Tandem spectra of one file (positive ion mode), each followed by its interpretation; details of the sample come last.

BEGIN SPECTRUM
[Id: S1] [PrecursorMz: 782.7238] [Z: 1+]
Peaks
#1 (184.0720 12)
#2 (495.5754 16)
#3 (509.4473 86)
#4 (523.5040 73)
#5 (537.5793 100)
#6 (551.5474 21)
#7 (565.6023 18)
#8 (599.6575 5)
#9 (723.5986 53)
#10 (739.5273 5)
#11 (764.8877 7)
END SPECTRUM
Ion formula probably C48H96NO6+. tR 4148 s.

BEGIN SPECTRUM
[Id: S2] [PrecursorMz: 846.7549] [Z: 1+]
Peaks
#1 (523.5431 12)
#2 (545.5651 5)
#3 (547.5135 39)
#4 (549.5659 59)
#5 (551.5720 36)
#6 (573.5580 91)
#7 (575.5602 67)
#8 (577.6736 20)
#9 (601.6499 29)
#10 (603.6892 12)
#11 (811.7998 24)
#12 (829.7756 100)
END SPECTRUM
Ion formula probably C53H100NO6+. tR 4161 s.

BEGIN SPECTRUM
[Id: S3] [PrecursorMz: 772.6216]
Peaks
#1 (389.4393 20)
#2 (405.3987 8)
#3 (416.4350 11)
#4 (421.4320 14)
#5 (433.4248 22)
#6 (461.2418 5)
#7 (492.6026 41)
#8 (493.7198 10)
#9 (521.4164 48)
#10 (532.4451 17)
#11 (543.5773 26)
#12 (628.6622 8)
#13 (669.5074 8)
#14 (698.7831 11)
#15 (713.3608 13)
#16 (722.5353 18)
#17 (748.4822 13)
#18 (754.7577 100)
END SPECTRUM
Ion formula probably C44H87NO7P+. tR 4167 s.

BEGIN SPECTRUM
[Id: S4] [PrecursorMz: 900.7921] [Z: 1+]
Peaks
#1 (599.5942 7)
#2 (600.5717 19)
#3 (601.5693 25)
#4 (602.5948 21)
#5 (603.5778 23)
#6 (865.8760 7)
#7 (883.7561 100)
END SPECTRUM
Ion formula probably C57H104NO6+. The selected precursor is its M+2 isotope peak. tR 4159 s.

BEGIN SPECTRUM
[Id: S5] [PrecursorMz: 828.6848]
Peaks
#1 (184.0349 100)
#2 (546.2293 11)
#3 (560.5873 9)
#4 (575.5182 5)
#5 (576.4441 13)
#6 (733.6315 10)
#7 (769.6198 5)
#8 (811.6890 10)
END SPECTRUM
Ion formula probably C48H95NO7P+. This scan alone may not settle the call. tR 4146 s.

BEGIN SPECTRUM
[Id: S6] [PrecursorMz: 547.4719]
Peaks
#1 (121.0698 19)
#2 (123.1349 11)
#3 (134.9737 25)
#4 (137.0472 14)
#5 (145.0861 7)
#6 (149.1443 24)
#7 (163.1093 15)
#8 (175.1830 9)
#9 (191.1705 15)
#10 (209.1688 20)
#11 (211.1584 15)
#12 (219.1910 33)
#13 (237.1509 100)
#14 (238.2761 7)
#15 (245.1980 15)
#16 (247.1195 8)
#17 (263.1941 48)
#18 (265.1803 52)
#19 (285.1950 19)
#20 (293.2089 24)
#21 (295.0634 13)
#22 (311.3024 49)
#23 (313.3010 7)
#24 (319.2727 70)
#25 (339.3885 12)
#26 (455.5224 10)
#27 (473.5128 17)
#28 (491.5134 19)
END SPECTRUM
The ion is C35H63O4+. This scan alone may not settle the call. tR 4145 s.

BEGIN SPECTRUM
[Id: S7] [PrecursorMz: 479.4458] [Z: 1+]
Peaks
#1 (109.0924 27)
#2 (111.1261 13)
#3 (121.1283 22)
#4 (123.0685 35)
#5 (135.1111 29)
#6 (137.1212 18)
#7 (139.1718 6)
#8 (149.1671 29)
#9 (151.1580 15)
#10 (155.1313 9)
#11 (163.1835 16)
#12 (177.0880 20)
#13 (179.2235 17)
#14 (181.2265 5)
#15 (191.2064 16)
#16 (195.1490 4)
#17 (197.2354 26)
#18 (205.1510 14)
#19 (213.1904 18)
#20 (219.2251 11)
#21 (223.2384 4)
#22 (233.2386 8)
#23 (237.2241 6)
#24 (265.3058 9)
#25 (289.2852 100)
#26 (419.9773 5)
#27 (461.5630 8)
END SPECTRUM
Ion formula probably C31H59O3+. This scan alone may not settle the call. Some main peaks are unassigned, so the spectrum may be mixed. tR 4169 s.

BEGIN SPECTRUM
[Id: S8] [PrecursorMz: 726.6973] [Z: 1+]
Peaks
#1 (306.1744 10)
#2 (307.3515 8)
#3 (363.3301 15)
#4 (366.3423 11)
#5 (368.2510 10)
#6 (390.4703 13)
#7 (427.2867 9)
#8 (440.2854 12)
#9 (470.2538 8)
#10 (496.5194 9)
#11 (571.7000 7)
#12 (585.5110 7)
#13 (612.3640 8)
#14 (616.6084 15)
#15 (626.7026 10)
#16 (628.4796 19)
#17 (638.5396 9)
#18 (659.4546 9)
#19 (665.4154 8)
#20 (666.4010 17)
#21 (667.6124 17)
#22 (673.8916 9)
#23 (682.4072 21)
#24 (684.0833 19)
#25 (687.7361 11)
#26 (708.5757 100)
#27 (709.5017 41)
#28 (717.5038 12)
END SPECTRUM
Ion formula probably C45H92NO5+. This scan alone may not settle the call. tR 4166 s.

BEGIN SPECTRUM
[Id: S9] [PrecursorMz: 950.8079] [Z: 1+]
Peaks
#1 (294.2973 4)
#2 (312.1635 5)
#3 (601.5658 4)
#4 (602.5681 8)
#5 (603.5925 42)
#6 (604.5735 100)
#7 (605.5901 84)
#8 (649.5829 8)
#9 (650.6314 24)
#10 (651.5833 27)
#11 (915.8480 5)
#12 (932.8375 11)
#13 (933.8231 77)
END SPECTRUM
Ion formula probably C61H106NO6+. The selected precursor is its M+2 isotope peak. tR 4174 s.

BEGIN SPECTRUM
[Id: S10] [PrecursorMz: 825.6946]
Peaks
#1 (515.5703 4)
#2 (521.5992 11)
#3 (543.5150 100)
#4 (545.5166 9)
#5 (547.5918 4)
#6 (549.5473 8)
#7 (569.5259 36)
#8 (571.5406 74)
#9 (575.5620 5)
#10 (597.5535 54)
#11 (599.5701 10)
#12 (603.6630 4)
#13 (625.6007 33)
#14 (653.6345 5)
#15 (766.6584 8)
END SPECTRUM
Likely formula C51H94O6 ([M+Na]+, ion C51H94NaO6+). Class: Glycerolipids. This scan alone may not settle the call. (p = 0.91). tR 4141 s.
Peak formulas, by exact mass: 543.5150: C37H67O2+; 569.5259: C37H70NaO2+; 571.5406: C37H72NaO2+

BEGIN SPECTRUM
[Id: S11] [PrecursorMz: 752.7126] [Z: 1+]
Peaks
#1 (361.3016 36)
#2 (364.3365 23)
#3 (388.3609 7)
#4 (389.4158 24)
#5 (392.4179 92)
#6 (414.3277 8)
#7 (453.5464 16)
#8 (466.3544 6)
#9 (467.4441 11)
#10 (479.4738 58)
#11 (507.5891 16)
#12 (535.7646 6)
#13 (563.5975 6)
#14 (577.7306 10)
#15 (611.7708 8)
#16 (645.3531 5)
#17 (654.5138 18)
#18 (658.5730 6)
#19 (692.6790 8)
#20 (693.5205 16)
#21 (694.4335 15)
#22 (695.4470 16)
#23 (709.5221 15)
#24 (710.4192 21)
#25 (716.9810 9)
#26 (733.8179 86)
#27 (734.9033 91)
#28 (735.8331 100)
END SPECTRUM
Ion formula probably C47H94NO5+. Some main peaks are unassigned, so the spectrum may be mixed. tR 4166 s.

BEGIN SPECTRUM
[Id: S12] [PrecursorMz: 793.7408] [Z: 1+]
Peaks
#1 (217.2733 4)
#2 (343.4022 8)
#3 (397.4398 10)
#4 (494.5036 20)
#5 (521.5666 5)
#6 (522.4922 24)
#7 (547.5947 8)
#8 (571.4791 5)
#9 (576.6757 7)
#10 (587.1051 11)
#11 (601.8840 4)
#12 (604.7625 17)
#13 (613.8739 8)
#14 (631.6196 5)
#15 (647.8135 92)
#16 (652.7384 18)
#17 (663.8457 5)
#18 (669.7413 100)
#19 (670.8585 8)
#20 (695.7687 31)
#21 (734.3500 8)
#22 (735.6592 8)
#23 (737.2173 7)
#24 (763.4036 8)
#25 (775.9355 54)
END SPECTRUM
Ion formula probably C49H97N2O5+. Another ion of the same compound would help confirm this. tR 4173 s.

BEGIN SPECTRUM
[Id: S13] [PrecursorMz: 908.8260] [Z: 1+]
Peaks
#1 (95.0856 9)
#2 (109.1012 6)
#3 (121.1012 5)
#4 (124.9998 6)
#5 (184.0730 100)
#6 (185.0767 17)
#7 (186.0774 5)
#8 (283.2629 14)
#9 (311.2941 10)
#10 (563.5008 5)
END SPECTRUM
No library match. No formula scored well. Small ions: 109.1012 C8H13+, 95.0856 C7H11+. tR 4144 s.

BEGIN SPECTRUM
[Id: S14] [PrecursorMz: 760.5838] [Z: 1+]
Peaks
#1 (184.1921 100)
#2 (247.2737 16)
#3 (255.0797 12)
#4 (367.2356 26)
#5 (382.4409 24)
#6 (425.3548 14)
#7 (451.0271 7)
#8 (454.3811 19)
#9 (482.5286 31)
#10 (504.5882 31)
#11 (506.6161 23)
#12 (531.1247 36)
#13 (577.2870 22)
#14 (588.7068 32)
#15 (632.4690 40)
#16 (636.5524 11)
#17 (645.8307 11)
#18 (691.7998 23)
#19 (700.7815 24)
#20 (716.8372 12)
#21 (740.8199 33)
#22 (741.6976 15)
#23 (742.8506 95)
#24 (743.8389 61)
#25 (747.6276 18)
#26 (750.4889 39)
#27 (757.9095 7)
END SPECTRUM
Ion formula probably C42H83NO8P+. tR 4154 s.

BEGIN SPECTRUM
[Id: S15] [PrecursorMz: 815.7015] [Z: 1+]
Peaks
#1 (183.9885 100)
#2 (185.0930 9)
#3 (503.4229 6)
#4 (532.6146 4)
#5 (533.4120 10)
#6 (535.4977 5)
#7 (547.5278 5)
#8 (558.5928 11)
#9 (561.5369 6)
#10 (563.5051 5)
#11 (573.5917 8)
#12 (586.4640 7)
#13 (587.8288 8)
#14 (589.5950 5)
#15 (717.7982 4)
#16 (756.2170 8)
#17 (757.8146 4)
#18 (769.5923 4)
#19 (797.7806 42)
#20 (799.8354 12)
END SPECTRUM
Ion formula probably C47H96N2O6P+. tR 4163 s.

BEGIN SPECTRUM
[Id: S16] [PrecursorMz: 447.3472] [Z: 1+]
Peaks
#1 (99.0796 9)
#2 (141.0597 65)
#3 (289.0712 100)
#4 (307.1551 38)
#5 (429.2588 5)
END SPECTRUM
Ion formula probably C28H47O4+. This scan alone may not settle the call. Some main peaks are unassigned, so the spectrum may be mixed. tR 4173 s.

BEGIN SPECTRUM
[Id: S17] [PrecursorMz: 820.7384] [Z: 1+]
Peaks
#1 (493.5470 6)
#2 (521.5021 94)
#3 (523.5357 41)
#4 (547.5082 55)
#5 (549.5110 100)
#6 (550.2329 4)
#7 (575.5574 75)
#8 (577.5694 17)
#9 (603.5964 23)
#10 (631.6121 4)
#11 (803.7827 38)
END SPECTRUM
The ion is C51H98NO6+. This scan alone may not settle the call. tR 4146 s.

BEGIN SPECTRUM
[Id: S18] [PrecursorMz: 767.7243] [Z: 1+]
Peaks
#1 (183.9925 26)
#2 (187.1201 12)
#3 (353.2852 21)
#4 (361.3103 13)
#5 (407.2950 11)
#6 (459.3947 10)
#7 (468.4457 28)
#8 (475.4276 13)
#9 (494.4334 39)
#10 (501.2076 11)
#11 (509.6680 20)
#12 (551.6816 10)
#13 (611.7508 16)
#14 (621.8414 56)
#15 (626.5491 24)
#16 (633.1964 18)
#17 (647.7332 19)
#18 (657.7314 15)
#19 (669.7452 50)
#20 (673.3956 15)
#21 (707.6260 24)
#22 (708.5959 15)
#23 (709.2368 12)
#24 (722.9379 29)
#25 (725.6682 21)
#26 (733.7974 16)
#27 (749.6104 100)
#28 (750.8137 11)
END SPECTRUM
Ion formula probably C47H95N2O5+. Another ion of the same compound would help confirm this. tR 4174 s.

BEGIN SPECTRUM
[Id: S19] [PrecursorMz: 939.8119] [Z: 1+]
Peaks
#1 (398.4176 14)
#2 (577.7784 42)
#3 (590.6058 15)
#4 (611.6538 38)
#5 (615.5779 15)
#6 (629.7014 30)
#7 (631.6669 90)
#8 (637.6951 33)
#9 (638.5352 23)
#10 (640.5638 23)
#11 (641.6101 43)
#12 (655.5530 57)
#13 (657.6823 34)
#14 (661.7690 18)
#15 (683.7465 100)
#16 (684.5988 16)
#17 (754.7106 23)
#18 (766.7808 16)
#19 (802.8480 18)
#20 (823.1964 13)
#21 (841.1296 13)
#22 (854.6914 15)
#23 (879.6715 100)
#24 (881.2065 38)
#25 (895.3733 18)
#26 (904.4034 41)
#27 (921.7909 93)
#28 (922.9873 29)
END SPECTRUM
Ion formula probably C59H107N2O6+. Another ion of the same compound would help confirm this. tR 4162 s.

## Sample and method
Sample origin: Homo sapiens
Mass spectrometer: LTQ Orbitrap Velos
Preparation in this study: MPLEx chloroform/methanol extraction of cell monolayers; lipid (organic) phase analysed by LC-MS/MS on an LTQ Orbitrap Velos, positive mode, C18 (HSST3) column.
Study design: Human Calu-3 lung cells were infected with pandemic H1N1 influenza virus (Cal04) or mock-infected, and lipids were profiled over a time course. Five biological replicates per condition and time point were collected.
Sample metadata: treatment: mock infection; strain: Calu-3; extract: MPLEx chloroform/methanol, organic phase (lipids); method: lipidomics LC-MS/MS, positive mode, C18 column, LTQ Orbitrap Velos; time: 12 h; material: cultured lung cells, lipid extract
Study: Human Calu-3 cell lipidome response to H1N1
